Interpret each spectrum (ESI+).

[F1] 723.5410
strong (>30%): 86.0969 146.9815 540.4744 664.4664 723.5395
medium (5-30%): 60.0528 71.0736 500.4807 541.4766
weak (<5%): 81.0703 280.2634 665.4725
Composition C39H77N2NaO6P+; not identified further. It comes off at 659 s.

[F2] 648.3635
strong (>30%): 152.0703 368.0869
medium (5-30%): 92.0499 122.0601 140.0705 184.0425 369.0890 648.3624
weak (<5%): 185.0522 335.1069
By mass alone: 122.0601 C7H8NO+, 92.0499 C6H6N+. It comes off at 660 s.

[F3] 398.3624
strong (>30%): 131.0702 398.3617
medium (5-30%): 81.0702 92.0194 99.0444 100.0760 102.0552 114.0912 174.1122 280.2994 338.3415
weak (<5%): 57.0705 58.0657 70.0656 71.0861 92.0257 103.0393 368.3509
Losses from the precursor: C2H4O2 to 338.3415. Tentative formulas, best first: C24H48NO3+ 0.82. Top candidate: [M+H]+ of C24H47NO3. Assuming C24H48NO3+: main product ions: 174.1122 C8H16NO3+, 131.0702 C6H11O3+, 114.0912 C6H12NO+, 103.0393 C4H7O3+, 102.0552 C4H8NO2+, 100.0760 C5H10NO+, 99.0444 C5H7O2+, 81.0702 C6H9+, 71.0861 C5H11+, 70.0656 C4H8N+, 58.0657 C3H8N+, 57.0705 C4H9+. It comes off at 672 s.

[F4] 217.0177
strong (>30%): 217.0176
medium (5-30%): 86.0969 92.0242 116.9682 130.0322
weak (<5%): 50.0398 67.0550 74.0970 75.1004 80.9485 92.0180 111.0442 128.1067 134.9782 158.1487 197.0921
By mass alone: 111.0442 C6H7O2+, 92.0242 C4H2N3+. It comes off at 671 s.

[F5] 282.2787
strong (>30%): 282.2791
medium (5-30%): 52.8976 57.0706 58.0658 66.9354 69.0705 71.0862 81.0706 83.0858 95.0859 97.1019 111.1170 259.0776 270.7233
C18H36NO+; most likely C18H35NO as [M+H]+. No structure assigned. (p = 0.71). It comes off at 658 s.
Annotated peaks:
  m/z 282.2791 C18H36NO+ (precursor)
  m/z 111.1170 C8H15+
  m/z 97.1019 C7H13+
  m/z 95.0859 C7H11+
  m/z 83.0858 C6H11+
  m/z 81.0706 C6H9+
  m/z 71.0862 C5H11+
  m/z 69.0705 C5H9+
  m/z 58.0658 C3H8N+
  m/z 57.0706 C4H9+
Candidates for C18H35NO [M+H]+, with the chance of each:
  17% CCCCCCCCCCCCCCC(=O)NC1CC1 (in silico)
  3% C=CCNC(=O)CCCCCCCCCCCCCC (in silico)
  80% something else

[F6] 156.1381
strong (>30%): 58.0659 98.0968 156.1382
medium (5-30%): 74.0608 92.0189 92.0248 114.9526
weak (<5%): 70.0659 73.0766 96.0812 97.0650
[M+H]+ of C9H17NO; best candidate, uncertain: Triacetonamine, CC1(C)CC(=O)CC(C)(C)N1. (p = 0.65). It comes off at 662 s.
Annotated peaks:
  m/z 156.1382 C9H18NO+ (precursor)
  m/z 98.0968 C6H12N+ (loss of C3H6O)
  m/z 96.0812 C6H10N+ (loss of C3H8O)
  m/z 74.0608 C3H8NO+ (loss of C6H10)
  m/z 58.0659 C3H8N+ (loss of C6H10O)
Candidates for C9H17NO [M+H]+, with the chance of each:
  65% Triacetonamine, CC1(C)CC(=O)CC(C)(C)N1
  35% something else

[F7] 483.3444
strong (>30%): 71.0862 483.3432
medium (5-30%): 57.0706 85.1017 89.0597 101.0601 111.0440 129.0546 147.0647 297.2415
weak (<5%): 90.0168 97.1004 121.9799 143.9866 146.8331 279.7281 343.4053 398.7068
C29H48NaO4+; most likely C29H48O4 as [M+Na]+. No structure assigned. Class: Benzene and substituted derivatives. This ion alone may not settle the call. (p = 0.87). It comes off at 678 s.
Annotated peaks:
  m/z 483.3432 C29H48NaO4+ (precursor)
  m/z 297.2415 C16H34NaO3+
  m/z 147.0647 C6H11O4+
  m/z 129.0546 C6H9O3+
  m/z 111.0440 C6H7O2+
  m/z 101.0601 C5H9O2+
  m/z 85.1017 C6H13+
  m/z 71.0862 C5H11+
  m/z 57.0706 C4H9+

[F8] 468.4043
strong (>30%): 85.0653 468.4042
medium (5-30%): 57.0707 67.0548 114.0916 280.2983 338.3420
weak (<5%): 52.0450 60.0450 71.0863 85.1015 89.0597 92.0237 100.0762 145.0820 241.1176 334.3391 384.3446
Tentative formulas, best first: C28H54NO4+ 0.79. Top candidate: [M+H]+ of C28H53NO4. Assuming C28H54NO4+: fragments: 338.3420 C22H44NO+, 114.0916 C6H12NO+, 100.0762 C5H10NO+, 85.1015 C6H13+, 85.0653 C5H9O+, 71.0863 C5H11+, 67.0548 C5H7+, 60.0450 C2H6NO+, 57.0707 C4H9+. It comes off at 665 s.

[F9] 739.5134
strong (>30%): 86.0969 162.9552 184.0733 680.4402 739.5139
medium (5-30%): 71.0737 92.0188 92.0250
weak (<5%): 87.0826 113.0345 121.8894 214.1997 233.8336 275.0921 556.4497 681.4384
By mass alone: 92.0250 C4H2N3+, 86.0969 C5H12N+. It comes off at 663 s.

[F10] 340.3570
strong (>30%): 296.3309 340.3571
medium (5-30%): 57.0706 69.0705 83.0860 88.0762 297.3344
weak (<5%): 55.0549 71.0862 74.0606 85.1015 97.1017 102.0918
Composition C22H46NO+; not identified further. It comes off at 661 s.

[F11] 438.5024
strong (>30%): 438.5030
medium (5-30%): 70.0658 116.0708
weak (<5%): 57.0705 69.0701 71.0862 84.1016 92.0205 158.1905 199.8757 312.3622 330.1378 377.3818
Best ion formula, uncertain: C30H64N+. It comes off at 664 s.

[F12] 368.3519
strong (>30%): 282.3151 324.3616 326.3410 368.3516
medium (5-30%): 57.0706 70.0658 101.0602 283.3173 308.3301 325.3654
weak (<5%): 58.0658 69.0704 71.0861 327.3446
Composition C23H46NO2+; not identified further. It comes off at 672 s.

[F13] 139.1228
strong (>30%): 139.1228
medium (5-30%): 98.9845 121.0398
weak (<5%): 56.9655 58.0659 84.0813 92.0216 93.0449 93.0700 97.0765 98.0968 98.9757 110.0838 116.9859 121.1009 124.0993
Best ion formula, uncertain: C8H15N2+. The call may need more than this one scan. It comes off at 670 s.

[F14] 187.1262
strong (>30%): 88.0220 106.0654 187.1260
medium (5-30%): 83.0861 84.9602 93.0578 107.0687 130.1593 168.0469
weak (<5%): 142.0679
[M+H]+ of C9H18N2S; a weak lead is 3-cyclohexyl-1,1-dimethylthiourea, CN(C)C(=S)NC1CCCCC1 or something close to it. (p = 0.52). It comes off at 671 s.
Annotated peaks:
  m/z 187.1260 C9H19N2S+ (precursor)
  m/z 93.0578 C6H7N+•
  m/z 88.0220 C3H6NS+ (loss of C6H13N)
  m/z 83.0861 C6H11+
Candidates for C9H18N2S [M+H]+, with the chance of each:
  36% 3-cyclohexyl-1,1-dimethylthiourea, CN(C)C(=S)NC1CCCCC1
  64% something else

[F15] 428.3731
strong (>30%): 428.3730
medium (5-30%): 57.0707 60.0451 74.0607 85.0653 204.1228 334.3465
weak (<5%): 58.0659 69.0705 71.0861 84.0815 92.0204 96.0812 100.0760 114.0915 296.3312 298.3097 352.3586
Composition C25H50NO4+; not identified further. (p = 0.95). It comes off at 673 s.
Annotated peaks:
  m/z 428.3730 C25H50NO4+ (precursor)
  m/z 352.3586 C23H46NO+ (loss of C2H4O3)
  m/z 296.3312 C20H42N+
  m/z 204.1228 C9H18NO4+
  m/z 114.0915 C6H12NO+
  m/z 100.0760 C5H10NO+
  m/z 96.0812 C6H10N+
  m/z 85.0653 C5H9O+
  m/z 84.0815 C5H10N+
  m/z 74.0607 C3H8NO+
  m/z 71.0861 C5H11+
  m/z 69.0705 C5H9+
  m/z 60.0451 C2H6NO+
  m/z 58.0659 C3H8N+
  m/z 57.0707 C4H9+

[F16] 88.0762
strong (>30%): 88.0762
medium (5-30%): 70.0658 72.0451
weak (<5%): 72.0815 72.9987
C4H10NO+; most likely C4H9NO as [M+H]+. No structure assigned. (p = 0.83). It comes off at 676 s.
Annotated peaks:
  m/z 88.0762 C4H10NO+ (precursor)
  m/z 72.0451 C3H6NO+ (loss of CH4)
  m/z 70.0658 C4H8N+ (loss of H2O)

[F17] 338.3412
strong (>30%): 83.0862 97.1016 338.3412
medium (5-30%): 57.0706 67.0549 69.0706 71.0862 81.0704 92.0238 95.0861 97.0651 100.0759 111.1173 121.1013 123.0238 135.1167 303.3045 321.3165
C22H44NO+; most likely C22H43NO as [M+H]+. No structure assigned. Class: Fatty Acyls. (p = 0.91). It comes off at 679 s.
Annotated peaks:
  m/z 338.3412 C22H44NO+ (precursor)
  m/z 321.3165 C22H41O+ (loss of NH3)
  m/z 303.3045 C22H39+ (loss of H2O + NH3)
  m/z 135.1167 C10H15+
  m/z 121.1013 C9H13+
  m/z 111.1173 C8H15+
  m/z 100.0759 C5H10NO+
  m/z 97.1016 C7H13+
  m/z 97.0651 C6H9O+
  m/z 95.0861 C7H11+
  m/z 83.0862 C6H11+
  m/z 81.0704 C6H9+
  m/z 71.0862 C5H11+
  m/z 69.0706 C5H9+
  m/z 67.0549 C5H7+
  m/z 57.0706 C4H9+

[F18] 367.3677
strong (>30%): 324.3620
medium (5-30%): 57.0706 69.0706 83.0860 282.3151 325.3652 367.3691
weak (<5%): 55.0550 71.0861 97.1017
C23H47N2O+; most likely C23H46N2O as [M+H]+. No structure assigned. It comes off at 663 s.

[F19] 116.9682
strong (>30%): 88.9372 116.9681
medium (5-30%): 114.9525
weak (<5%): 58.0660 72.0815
Likely inorganic or metal-containing ion. (p = 0.80). It comes off at 676 s.

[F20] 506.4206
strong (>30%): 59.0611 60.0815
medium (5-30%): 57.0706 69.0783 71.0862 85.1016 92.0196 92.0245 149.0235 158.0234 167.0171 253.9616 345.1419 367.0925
Best ion formula, uncertain: C31H56NO4+. The call may need more than this one scan. (p = 0.67). It comes off at 678 s.
Annotated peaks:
  m/z 149.0235 C8H5O3+
  m/z 85.1016 C6H13+
  m/z 71.0862 C5H11+
  m/z 57.0706 C4H9+

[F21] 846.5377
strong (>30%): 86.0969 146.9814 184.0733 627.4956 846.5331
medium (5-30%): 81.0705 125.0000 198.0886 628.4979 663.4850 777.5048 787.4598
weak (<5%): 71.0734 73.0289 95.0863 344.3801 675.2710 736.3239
By mass alone: 86.0969 C5H12N+, 81.0705 C6H9+. It comes off at 672 s.

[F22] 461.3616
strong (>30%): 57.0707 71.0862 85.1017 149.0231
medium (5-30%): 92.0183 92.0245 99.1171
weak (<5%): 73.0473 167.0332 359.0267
[M+H]+ of C29H48O4; a weak lead is CC(C)CCCCCCCCOC(=O)c1ccccc1C(=O)OCCCCCCCC(C)C or something close to it. Class: Benzene and substituted derivatives. (p = 0.51). It comes off at 672 s.
Annotated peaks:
  m/z 149.0231 C8H5O3+
  m/z 99.1171 C7H15+
  m/z 85.1017 C6H13+
  m/z 71.0862 C5H11+
  m/z 57.0707 C4H9+
Candidates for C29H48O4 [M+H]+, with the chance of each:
  16% CC(C)CCCCCCCCOC(=O)c1ccccc1C(=O)OCCCCCCCC(C)C
  8% 1-O-decyl 2-O-undecyl benzene-1,2-dicarboxylate, CCCCCCCCCCCOC(=O)c1ccccc1C(=O)OCCCCCCCCCC
  5% CC(C)CCCCCCCCCCOC(=O)c1ccccc1C(=O)OCCCCCC(C)C
  4% 1-O-decyl 2-O-(9-methyldecyl) benzene-1,2-dicarboxylate, CCCCCCCCCCOC(=O)c1ccccc1C(=O)OCCCCCCCCC(C)C
  3% 2-O-(8-methylnonyl) 1-O-undecyl benzene-1,2-dicarboxylate, CCCCCCCCCCCOC(=O)c1ccccc1C(=O)OCCCCCCCC(C)C
  64% something else

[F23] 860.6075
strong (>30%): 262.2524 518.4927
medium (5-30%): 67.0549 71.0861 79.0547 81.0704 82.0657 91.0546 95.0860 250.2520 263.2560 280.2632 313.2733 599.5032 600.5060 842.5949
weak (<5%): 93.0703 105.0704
Composition C46H86NO13+; not identified further. It comes off at 669 s.

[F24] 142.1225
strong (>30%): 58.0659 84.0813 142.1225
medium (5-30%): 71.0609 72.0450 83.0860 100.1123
C8H16NO+; most likely C8H15NO as [M+H]+. No structure assigned. (p = 0.72). It comes off at 679 s.
Annotated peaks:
  m/z 142.1225 C8H16NO+ (precursor)
  m/z 100.1123 C6H14N+ (loss of C2H2O)
  m/z 84.0813 C5H10N+ (loss of C3H6O)
  m/z 83.0860 C6H11+ (loss of C2H5NO)
  m/z 72.0450 C3H6NO+ (loss of C5H10)
  m/z 58.0659 C3H8N+ (loss of C5H8O)

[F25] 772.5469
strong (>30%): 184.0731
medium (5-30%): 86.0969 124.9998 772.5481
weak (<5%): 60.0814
Probably PC 34:3;O, C42H78NO9P, as [M+H]+. (p = 0.87). It comes off at 662 s.
Annotated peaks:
  m/z 772.5481 C42H79NO9P+ (precursor)
  m/z 184.0731 C5H15NO4P+
  m/z 124.9998 C2H6O4P+
  m/z 86.0969 C5H12N+

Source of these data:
Species: Homo sapiens
Instrument: Q-Exactive MS
Study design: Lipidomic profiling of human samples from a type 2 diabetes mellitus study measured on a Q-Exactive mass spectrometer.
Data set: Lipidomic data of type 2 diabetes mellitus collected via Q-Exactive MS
Tags: metabolomics
